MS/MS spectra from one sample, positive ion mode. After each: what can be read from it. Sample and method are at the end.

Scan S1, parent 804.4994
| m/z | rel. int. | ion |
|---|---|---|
| 81.0698 | 8 | C6H9+ |
| 162.9569 | 4 |  |
| 179.9817 | 32 | C2H8KNO4P+ |
| 184.0719 | 47 | C5H15NO4P+ |
| 207.0659 | 6 | C11H11O4+ |
| 279.2709 | 3 |  |
| 311.2338 | 5 |  |
| 489.2267 | 4 |  |
| 663.4748 | 7 | C41H68KO4+ |
| 663.5323 | 69 |  |
| 664.5369 | 8 |  |
| 746.5662 | 5 |  |
| 761.4504 | 12 | C41H71KO8P+ |
| 804.4914 | 100 | C43H76KNO8P+ (precursor) |
-> Ion formula probably C43H76KNO8P+. This ion alone may not settle the call. Confidence 0.55. tR 6.4 min.

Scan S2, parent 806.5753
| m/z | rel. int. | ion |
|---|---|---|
| 117.0673 | 3 |  |
| 179.9851 | 2 |  |
| 184.0726 | 14 | C5H15NO4P+ |
| 207.1336 | 2 |  |
| 249.2570 | 2 |  |
| 293.2274 | 2 |  |
| 295.1049 | 2 |  |
| 665.5486 | 81 | C44H73O4+ |
| 666.5540 | 5 |  |
| 700.0540 | 2 |  |
| 748.4771 | 3 |  |
| 806.5687 | 100 | C46H81NO8P+ (precursor) |
-> Ion formula probably C46H81NO8P+. Class: Glycerophospholipids. Confidence 0.85. tR 6.6 min.

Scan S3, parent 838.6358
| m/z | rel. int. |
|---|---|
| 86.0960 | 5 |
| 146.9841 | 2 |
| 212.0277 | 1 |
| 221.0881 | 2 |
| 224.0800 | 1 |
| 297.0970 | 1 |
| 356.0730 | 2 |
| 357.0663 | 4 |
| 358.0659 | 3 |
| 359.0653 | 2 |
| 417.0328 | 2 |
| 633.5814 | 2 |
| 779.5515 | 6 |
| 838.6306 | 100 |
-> Likely the lipid PC 38:1 (C46H90NO8P, [M+Na]+). tR 7.0 min.

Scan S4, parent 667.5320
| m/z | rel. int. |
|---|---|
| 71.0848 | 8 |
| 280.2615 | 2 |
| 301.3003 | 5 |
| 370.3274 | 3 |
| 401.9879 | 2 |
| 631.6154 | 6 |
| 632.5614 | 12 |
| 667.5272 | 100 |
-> The ion is C41H72NaO5+. This ion alone may not settle the call. tR 7.0 min.

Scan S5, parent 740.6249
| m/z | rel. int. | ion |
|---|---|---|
| 81.0699 | 20 | C6H9+ |
| 93.0710 | 16 |  |
| 133.1004 | 26 | C10H13+ |
| 135.1172 | 26 | C10H15+ |
| 153.1252 | 13 |  |
| 161.1312 | 14 | C12H17+ |
| 201.1665 | 13 |  |
| 215.1798 | 19 | C16H23+ |
| 385.2714 | 45 | C25H37O3+ |
| 386.2763 | 20 |  |
| 395.3523 | 100 | C25H47O3+ |
| 396.3556 | 12 |  |
| 453.3579 | 15 | C27H49O5+ |
| 705.5732 | 20 |  |
-> Ion C47H82NO5+, likely [M+NH4]+ of C47H78O5; structure open. Class: Glycerolipids. Confidence 0.99. tR 7.1 min.

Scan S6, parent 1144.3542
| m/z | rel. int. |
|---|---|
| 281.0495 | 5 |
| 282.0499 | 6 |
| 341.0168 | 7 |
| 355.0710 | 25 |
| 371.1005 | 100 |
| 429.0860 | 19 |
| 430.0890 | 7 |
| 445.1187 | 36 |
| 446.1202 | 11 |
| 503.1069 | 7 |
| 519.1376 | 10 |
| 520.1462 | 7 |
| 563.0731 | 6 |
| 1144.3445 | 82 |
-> Reads as siloxane background ion. Confidence 0.95. tR 7.1 min.

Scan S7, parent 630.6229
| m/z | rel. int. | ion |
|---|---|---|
| 199.1311 | 16 |  |
| 264.2695 | 48 | C18H34N+ |
| 293.2802 | 10 |  |
| 595.5513 | 9 |  |
| 630.6174 | 100 | C42H80NO2+ (precursor) |
-> Likely the lipid Cer 42:2;O2 (C42H81NO3, [M+H-H2O]+). Confidence 0.81. tR 7.2 min.

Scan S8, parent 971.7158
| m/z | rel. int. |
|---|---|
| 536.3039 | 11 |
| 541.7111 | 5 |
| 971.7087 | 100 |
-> The ion is C63H96NaO6+. This ion alone may not settle the call. tR 7.5 min.

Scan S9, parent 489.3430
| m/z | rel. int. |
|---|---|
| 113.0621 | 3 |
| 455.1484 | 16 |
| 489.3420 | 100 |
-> The ion is C24H50NaO8+. This ion alone may not settle the call. tR 11.4 min.

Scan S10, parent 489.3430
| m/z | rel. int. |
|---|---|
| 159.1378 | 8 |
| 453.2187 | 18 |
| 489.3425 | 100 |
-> The ion is C24H50NaO8+. This ion alone may not settle the call. tR 11.7 min.

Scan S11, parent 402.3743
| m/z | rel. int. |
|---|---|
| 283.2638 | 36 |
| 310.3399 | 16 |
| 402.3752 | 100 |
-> Ion formula probably C27H48NO+. A better scan would help confirm this. tR 13.7 min.

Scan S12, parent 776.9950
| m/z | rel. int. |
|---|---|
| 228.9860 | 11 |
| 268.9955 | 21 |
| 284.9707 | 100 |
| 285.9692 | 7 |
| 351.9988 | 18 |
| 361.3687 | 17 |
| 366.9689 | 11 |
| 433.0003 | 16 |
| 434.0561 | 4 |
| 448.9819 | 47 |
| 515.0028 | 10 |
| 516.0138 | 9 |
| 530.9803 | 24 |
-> Probably not a sample metabolite as such: salt cluster ion, C18H27O18Na9K+. Confidence 0.59. tR 13.8 min.

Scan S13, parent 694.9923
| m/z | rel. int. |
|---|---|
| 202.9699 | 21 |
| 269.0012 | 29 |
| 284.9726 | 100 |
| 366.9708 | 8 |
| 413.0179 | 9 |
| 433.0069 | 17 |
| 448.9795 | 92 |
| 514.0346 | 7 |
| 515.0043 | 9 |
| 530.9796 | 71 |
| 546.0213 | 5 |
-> Probably not a sample metabolite as such: salt cluster ion, C14H24O18PNa8+. Confidence 0.85. tR 13.8 min.

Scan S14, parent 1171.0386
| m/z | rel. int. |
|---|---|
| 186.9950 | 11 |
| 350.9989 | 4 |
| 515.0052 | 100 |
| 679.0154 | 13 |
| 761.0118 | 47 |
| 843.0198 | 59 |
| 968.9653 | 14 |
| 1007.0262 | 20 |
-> Probably not a sample metabolite as such: salt cluster ion, C28H42O28Na15+. Confidence 0.93. tR 13.9 min.

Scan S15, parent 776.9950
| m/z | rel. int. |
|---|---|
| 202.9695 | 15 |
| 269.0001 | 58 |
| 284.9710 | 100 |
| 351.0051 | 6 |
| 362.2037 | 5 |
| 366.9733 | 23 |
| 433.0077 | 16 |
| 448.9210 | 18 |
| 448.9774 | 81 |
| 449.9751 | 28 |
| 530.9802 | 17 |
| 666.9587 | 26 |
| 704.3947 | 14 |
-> Probably not a sample metabolite as such: salt cluster ion, C18H27O18Na9K+. Confidence 0.59. tR 14.0 min.

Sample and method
Mass spectrometer: 6560 Q-TOF LC/MS
Study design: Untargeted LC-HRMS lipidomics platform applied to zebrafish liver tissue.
Run details: run type: pooled QC
Study: Lipidomics of zebrafish liver tissues
MassIVE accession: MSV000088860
